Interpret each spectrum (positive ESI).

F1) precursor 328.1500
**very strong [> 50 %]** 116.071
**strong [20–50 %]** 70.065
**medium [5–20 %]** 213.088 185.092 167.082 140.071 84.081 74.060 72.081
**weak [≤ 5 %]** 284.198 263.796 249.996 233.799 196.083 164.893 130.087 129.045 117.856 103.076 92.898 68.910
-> C14H22N3O6+; most likely C14H21N3O6 as [M+H]+. No structure assigned. Observed at 0.7 min.
Ranked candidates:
  0.16 CC(O)C(NC(=O)C1CCC(=O)N1)C(=O)N1CCCC1C(=O)O as [M+H]+ (in silico)
  0.05 Glu-Thr-Pro, CC(O)C(NC(=O)C(N)CCC(=O)O)C(=O)N1CCCC1C(=O)O as [M+H-H2O]+
  0.79 something else
Annotated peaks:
  213.088 C9H13N2O4+
  196.083 C6H14NO6+
  185.092 C8H13N2O3+
  167.082 C8H11N2O2+
  140.071 C7H10NO2+
  116.071 C5H10NO2+
  103.076 C5H11O2+
  84.081 C5H10N+
  74.060 C3H8NO+
  72.081 C4H10N+
  70.065 C4H8N+

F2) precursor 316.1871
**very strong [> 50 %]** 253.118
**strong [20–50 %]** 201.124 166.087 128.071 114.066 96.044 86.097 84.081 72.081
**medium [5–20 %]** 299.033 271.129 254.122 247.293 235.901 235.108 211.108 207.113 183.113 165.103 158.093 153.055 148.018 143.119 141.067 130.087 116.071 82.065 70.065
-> C14H26N3O5+; most likely C14H25N3O5 as [M+H]+. No structure assigned. A better scan would help confirm this. Observed at 0.7 min.
Annotated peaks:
  271.129 C12H19N2O5+ loss of C2H7N
  253.118 C12H17N2O4+ loss of C2H9NO
  235.108 C12H15N2O3+ loss of C2H11NO2
  211.108 C10H15N2O3+
  207.113 C11H15N2O2+
  201.124 C9H17N2O3+
  183.113 C9H15N2O2+
  166.087 C9H12NO2+
  165.103 C9H13N2O+
  158.093 C6H12N3O2+
  153.055 C8H9O3+
  143.119 C7H15N2O+
  141.067 C6H9N2O2+
  130.087 C6H12NO2+
  128.071 C6H10NO2+
  114.066 C4H8N3O+
  96.044 C5H6NO+
  86.097 C5H12N+
  84.081 C5H10N+
  82.065 C5H8N+
  72.081 C4H10N+
  70.065 C4H8N+

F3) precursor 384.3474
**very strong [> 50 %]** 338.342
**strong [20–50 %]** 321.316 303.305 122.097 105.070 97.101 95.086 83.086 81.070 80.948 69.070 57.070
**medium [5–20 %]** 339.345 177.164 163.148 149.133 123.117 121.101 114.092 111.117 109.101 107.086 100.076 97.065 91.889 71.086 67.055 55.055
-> C23H46NO3+; most likely C23H45NO3 as [M+H]+. No structure assigned. A better scan would help confirm this. Observed at 7.0 min.
Ranked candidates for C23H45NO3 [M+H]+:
  0.16 23-amino-23-oxotricosanoic acid, NC(=O)CCCCCCCCCCCCCCCCCCCCCC(=O)O
  0.84 something else
Annotated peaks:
  338.342 C22H44NO+ loss of CH2O2
  321.316 C22H41O+ loss of CH5NO2
  303.305 C22H39+ loss of CH7NO3
  177.164 C13H21+
  163.148 C12H19+
  149.133 C11H17+
  123.117 C9H15+
  122.097 C8H12N+
  121.101 C9H13+
  114.092 C6H12NO+
  111.117 C8H15+
  109.101 C8H13+
  107.086 C8H11+
  105.070 C8H9+
  100.076 C5H10NO+
  97.101 C7H13+
  97.065 C6H9O+
  95.086 C7H11+
  83.086 C6H11+
  81.070 C6H9+
  71.086 C5H11+
  69.070 C5H9+
  67.055 C5H7+
  57.070 C4H9+
  55.055 C4H7+

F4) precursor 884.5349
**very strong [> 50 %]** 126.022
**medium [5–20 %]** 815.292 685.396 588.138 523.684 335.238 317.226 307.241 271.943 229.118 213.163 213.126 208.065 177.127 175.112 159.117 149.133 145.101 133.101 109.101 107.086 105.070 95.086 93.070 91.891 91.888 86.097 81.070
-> Small ions: 159.117 C12H15+, 149.133 C11H17+, 145.101 C11H13+, 133.101 C10H13+, 109.101 C8H13+, 107.086 C8H11+, 105.070 C8H9+, 95.086 C7H11+, 93.070 C7H9+, 86.097 C5H12N+, 81.070 C6H9+. No confident formula. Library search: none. Observed at 3.5 min.

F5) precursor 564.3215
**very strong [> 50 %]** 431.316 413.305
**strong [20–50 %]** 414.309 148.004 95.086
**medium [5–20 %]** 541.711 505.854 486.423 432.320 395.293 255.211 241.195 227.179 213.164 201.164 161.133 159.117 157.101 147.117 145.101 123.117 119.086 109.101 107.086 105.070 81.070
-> C27H50NO9S+; most likely C27H46O9S as [M+NH4]+. No structure assigned. Observed at 3.9 min.

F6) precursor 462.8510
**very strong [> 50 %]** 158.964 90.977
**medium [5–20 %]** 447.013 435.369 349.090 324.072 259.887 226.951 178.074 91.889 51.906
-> Probably not a sample metabolite as such: salt cluster ion, C4H8O10Cl2Na6K+. Observed at 8.3 min.

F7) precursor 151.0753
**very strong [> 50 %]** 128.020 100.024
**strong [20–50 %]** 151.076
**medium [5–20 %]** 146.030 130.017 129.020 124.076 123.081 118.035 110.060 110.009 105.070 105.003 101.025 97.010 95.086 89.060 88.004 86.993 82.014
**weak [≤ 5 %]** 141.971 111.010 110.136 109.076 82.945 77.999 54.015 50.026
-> Best ion formula, uncertain: C9H11O2+. Possibly formed in the source. Much of the strong signal is not assigned to this ion. Observed at 5.9 min.

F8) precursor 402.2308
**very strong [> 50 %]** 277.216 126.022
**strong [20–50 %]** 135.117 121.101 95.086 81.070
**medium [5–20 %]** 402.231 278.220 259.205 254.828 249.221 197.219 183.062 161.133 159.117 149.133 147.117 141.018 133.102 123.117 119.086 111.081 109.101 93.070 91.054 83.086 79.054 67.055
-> A weak lead: FA 18:3;O amide of taurine, C20H35NO5S, [M+H]+. Observed at 4.6 min.
Annotated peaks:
  402.231 precursor
  277.216 C18H29O2+
  259.205 C18H27O+
  249.221 C17H29O+
  161.133 C12H17+
  159.117 C12H15+
  149.133 C11H17+
  147.117 C11H15+
  141.018 C6H5O4+
  135.117 C10H15+
  133.102 C10H13+
  126.022 C2H8NO3S+
  123.117 C9H15+
  121.101 C9H13+
  119.086 C9H11+
  111.081 C7H11O+
  109.101 C8H13+
  95.086 C7H11+
  93.070 C7H9+
  91.054 C7H7+
  83.086 C6H11+
  81.070 C6H9+
  79.054 C6H7+
  67.055 C5H7+

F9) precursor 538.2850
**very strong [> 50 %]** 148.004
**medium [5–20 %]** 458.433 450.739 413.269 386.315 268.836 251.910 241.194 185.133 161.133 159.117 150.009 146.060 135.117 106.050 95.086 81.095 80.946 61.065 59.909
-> Small ions: 161.133 C12H17+, 159.117 C12H15+, 135.117 C10H15+, 106.050 C3H8NO3+, 95.086 C7H11+, 61.065 C3H9O+. No confident formula. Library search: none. Observed at 4.1 min.

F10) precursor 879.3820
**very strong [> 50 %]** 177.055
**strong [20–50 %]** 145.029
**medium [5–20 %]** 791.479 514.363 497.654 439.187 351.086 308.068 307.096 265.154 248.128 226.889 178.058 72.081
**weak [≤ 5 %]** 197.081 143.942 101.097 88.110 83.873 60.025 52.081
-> C48H55N4O12+; most likely C48H54N4O12 as [M+H]+. No structure assigned. A better scan would help confirm this. Observed at 3.9 min.
Annotated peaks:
  439.187 C24H27N2O6+
  307.096 C19H15O4+
  265.154 C14H21N2O3+
  248.128 C14H18NO3+
  197.081 C10H13O4+
  177.055 C10H9O3+
  145.029 C9H5O2+
  101.097 C6H13O+
  72.081 C4H10N+

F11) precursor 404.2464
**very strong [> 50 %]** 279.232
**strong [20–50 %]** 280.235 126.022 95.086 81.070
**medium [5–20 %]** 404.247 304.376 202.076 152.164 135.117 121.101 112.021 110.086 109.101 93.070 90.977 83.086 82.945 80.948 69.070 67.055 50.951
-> A weak lead: FA 18:2;O amide of taurine, C20H37NO5S, [M+H]+. Observed at 4.9 min.
Annotated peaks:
  404.247 precursor
  279.232 C18H31O2+
  135.117 C10H15+
  126.022 C2H8NO3S+
  121.101 C9H13+
  112.021 C5H6NS+
  109.101 C8H13+
  95.086 C7H11+
  93.070 C7H9+
  83.086 C6H11+
  81.070 C6H9+
  69.070 C5H9+
  67.055 C5H7+

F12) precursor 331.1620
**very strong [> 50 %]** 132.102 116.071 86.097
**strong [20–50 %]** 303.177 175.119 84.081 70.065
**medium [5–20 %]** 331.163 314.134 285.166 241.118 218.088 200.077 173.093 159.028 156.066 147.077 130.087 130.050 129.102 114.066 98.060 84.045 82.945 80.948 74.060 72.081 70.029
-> C13H23N4O6+; most likely C13H22N4O6 as [M+H]+. No structure assigned. Observed at 0.3 min.
Annotated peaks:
  331.163 precursor
  314.134 C13H20N3O6+ loss of NH3
  241.118 C11H17N2O4+ loss of C2H6N2O2
  175.119 C6H15N4O2+
  173.093 C7H13N2O3+
  156.066 C7H10NO3+
  147.077 C5H11N2O3+
  132.102 C6H14NO2+
  130.087 C6H12NO2+
  130.050 C5H8NO3+
  129.102 C6H13N2O+
  116.071 C5H10NO2+
  114.066 C4H8N3O+
  98.060 C5H8NO+
  86.097 C5H12N+
  84.081 C5H10N+
  84.045 C4H6NO+
  74.060 C3H8NO+
  72.081 C4H10N+
  70.065 C4H8N+
  70.029 C3H4NO+

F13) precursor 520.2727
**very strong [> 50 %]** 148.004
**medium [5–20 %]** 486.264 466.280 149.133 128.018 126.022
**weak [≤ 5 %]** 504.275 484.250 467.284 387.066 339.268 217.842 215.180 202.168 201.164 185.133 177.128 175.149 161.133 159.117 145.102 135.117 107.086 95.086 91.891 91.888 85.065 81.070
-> Best ion formula, uncertain: C26H43NNaO6S+. A better scan would help confirm this. Observed at 3.9 min.
Annotated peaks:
  201.164 C15H21+
  161.133 C12H17+
  149.133 C11H17+
  148.004 C2H7NNaO3S+
  145.102 C11H13+
  126.022 C2H8NO3S+
  107.086 C8H11+
  81.070 C6H9+

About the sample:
Species: Mus musculus
MS platform: Q Exactive
This injection: material: feces
Project: Mono-Colonized GF Reporter Mice
